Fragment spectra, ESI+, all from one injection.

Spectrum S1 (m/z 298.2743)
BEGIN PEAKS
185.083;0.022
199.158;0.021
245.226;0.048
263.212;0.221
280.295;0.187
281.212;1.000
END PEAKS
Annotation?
Ion formula probably C18H36NO2+. Some main peaks are unassigned, so the spectrum may be mixed. RT 13.6 min.

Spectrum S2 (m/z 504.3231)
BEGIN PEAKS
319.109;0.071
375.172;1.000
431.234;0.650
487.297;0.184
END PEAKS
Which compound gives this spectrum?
Ion formula probably C29H47NO4P+. (p = 0.59). RT 13.7 min.
Chance of each structure for C29H43O4P [M+NH4]+: CC(C)(C)c1cc2c(c(C(C)(C)C)c1)OP(=O)(O)Oc1c(cc(C(C)(C)C)cc1C(C)(C)C)C2: 47%; other: 53%
Peak formulas, by exact mass: m/z 319.109 C17H20O4P+; m/z 375.172 C21H28O4P+; m/z 431.234 C25H36O4P+ loss of C4H11N; m/z 487.297 C29H44O4P+ loss of NH3

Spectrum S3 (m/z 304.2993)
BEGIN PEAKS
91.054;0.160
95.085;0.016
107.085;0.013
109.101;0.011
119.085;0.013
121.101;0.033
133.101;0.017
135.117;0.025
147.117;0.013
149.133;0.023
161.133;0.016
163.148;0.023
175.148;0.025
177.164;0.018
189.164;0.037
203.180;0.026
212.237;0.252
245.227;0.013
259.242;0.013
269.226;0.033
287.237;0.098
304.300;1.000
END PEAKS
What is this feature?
Tentatively Benzododecinium, CCCCCCCCCCCC[N+](C)(C)Cc1ccccc1 or a related isomer (C21H38N, [M]+). (p = 0.52). RT 13.7 min.
Chance of each structure for C21H38N [M]+: Benzododecinium, CCCCCCCCCCCC[N+](C)(C)Cc1ccccc1: 34%; other: 66%
Peak formulas, by exact mass: m/z 91.054 C7H7+; m/z 95.085 C7H11+; m/z 107.085 C8H11+; m/z 109.101 C8H13+; m/z 119.085 C9H11+; m/z 121.101 C9H13+; m/z 133.101 C10H13+; m/z 135.117 C10H15+; m/z 147.117 C11H15+; m/z 149.133 C11H17+; m/z 161.133 C12H17+; m/z 163.148 C12H19+; m/z 175.148 C13H19+; m/z 177.164 C13H21+; m/z 189.164 C14H21+; m/z 203.180 C15H23+; m/z 212.237 C14H30N+ loss of C7H8; m/z 245.227 C18H29+ loss of C3H9N; m/z 259.242 C19H31+ loss of C2H7N; m/z 304.300 C21H38N+ precursor

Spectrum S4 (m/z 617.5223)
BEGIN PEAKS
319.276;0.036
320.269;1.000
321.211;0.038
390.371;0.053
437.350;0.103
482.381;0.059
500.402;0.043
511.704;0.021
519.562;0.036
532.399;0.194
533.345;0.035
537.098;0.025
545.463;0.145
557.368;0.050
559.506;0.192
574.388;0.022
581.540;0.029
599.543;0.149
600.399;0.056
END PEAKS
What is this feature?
Ion formula probably C36H70N2NaO4+. Another ion of the same compound would help confirm this. (p = 0.61). RT 13.8 min.
Peak formulas, by exact mass: m/z 390.371 C24H49NNaO+; m/z 437.350 C26H47NO4+•; m/z 545.463 C32H62N2NaO3+ loss of C4H8O; m/z 559.506 C35H68NaO3+ loss of CH2N2O

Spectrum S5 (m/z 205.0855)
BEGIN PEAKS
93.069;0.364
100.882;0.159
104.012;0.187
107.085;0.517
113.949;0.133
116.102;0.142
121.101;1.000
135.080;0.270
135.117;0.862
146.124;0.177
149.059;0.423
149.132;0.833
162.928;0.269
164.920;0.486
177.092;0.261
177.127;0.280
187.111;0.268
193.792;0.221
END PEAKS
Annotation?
Composition C12H13O3+; not identified further. This scan alone may not settle the call. RT 13.8 min.

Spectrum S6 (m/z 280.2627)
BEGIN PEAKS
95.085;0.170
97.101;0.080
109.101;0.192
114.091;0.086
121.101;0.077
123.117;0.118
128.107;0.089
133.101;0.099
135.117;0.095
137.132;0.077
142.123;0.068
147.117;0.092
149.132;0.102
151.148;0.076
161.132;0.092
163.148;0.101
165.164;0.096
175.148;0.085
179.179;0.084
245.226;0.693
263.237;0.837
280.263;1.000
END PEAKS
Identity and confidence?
A weak lead: FA 18:2 amide, C18H33NO, [M+H]+. (p = 0.68). RT 13.9 min.
Peak formulas, by exact mass: m/z 95.085 C7H11+; m/z 97.101 C7H13+; m/z 109.101 C8H13+; m/z 114.091 C6H12NO+; m/z 121.101 C9H13+; m/z 123.117 C9H15+; m/z 128.107 C7H14NO+; m/z 133.101 C10H13+; m/z 135.117 C10H15+; m/z 137.132 C10H17+; m/z 142.123 C8H16NO+; m/z 147.117 C11H15+; m/z 149.132 C11H17+; m/z 151.148 C11H19+; m/z 163.148 C12H19+; m/z 165.164 C12H21+; m/z 179.179 C13H23+; m/z 245.226 C18H29+ loss of H2O + NH3; m/z 263.237 C18H31O+ loss of NH3; m/z 280.263 C18H34NO+ precursor

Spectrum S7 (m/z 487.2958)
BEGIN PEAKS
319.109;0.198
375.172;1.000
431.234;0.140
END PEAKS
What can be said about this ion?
[M+H]+ of C29H43O4P; best candidate, uncertain: CC(C)(C)c1cc2c(c(C(C)(C)C)c1)OP(=O)(O)Oc1c(cc(C(C)(C)C)cc1C(C)(C)C)C2. Likely class: Organic phosphoric acids and derivatives. (p = 0.54). RT 13.9 min.
Chance of each structure for C29H43O4P [M+H]+: CC(C)(C)c1cc2c(c(C(C)(C)C)c1)OP(=O)(O)Oc1c(cc(C(C)(C)C)cc1C(C)(C)C)C2: 54%; CC(C)(C)c1ccc2c(C(C)(C)C)c1Cc1c(C(C)(C)C)ccc(c1C(C)(C)C)OP(=O)(O)O2: 4%; COP1(=O)Oc2c(cc(C(C)(C)C)cc2C(C)(C)C)-c2cc(C(C)(C)C)cc(C(C)(C)C)c2O1: 4%; CC(C)(C)c1cc2c(c(C(C)(C)C)c1)Cc1c(cc(C(C)(C)C)cc1C(C)(C)C)OP(=O)(O)O2: 4%; other: 34%
Peak formulas, by exact mass: m/z 319.109 C17H20O4P+; m/z 375.172 C21H28O4P+; m/z 431.234 C25H36O4P+ loss of C4H8

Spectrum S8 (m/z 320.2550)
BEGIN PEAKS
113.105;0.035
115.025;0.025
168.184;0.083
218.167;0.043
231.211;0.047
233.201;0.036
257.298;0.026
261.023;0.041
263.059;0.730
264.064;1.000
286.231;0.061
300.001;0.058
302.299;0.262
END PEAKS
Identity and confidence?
Composition C18H35NNaO2+; not identified further. Another ion of the same compound would help confirm this. Some main peaks are unassigned, so the spectrum may be mixed. RT 13.9 min.

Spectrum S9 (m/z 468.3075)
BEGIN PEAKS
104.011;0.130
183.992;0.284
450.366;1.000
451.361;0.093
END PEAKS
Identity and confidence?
Ion formula probably C22H47NO7P+. Some main peaks are unassigned, so the spectrum may be mixed. RT 14.0 min.

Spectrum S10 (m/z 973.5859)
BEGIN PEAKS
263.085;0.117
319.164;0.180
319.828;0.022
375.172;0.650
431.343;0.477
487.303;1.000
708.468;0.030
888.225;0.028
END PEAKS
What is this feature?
Ion formula probably C58H87O8P2+. This scan alone may not settle the call. (p = 0.77). RT 14.0 min.
Chance of each structure for C29H43O4P [2M+H]+: CC(C)(C)c1cc2c(c(C(C)(C)C)c1)OP(=O)(O)Oc1c(cc(C(C)(C)C)cc1C(C)(C)C)C2: 30%; other: 70%
Peak formulas, by exact mass: m/z 263.085 C21H11+; m/z 375.172 C21H28O4P+

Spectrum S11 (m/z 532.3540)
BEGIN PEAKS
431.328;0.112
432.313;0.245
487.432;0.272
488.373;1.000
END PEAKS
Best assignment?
Ranked ion formulas (unconfirmed): C31H51NO4P+ (score 0.72, explains 80%). If right, neutral C31H50NO4P, [M+H]+. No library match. RT 14.0 min.

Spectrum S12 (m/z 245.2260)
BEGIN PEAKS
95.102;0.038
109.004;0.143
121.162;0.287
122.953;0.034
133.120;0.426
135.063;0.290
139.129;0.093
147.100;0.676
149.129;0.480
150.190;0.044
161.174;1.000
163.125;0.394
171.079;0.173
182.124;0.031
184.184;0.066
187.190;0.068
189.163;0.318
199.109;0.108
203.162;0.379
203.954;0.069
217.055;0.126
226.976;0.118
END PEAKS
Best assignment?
Composition C18H29+; not identified further. This scan alone may not settle the call. Some main peaks are unassigned, so the spectrum may be mixed. RT 14.1 min.

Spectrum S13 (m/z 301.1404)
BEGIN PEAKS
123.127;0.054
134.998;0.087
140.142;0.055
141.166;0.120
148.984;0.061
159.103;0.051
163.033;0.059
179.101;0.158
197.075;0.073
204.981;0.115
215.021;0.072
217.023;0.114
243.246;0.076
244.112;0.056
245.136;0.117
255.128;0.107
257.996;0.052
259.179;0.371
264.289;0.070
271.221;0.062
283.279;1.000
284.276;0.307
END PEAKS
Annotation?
Ion formula probably C16H22NaO4+. This scan alone may not settle the call. Some main peaks are unassigned, so the spectrum may be mixed. RT 14.1 min.

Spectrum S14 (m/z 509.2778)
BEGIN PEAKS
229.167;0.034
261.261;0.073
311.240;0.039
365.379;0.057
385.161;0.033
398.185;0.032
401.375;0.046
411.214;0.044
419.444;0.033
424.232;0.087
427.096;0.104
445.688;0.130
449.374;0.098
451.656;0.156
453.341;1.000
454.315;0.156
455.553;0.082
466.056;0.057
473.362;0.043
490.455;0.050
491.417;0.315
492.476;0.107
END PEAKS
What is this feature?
Composition C29H43NaO4P+; not identified further. Another ion of the same compound would help confirm this. Some main peaks are unassigned, so the spectrum may be mixed. RT 14.2 min.

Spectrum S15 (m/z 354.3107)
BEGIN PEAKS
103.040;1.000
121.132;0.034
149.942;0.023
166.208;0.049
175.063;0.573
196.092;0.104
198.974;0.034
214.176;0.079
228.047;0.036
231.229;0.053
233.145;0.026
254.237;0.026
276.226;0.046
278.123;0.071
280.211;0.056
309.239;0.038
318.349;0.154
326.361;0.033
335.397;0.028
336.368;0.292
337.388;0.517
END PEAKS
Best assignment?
Likely siloxane background ion. This scan alone may not settle the call. (p = 0.93). RT 14.2 min.

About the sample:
Organism or sample type: Homo sapiens
Acquired on: LTQ Orbitrap Velos
Study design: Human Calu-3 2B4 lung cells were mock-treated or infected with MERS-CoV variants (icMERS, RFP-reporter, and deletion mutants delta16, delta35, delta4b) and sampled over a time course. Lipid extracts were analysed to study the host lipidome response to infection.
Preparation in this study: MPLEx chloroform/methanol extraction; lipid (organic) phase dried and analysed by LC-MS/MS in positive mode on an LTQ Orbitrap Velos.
Sample metadata: material: Calu-3 2B4 cells; treatment: mock infection; time: 24 hours; method: lipidomics, positive mode
Study: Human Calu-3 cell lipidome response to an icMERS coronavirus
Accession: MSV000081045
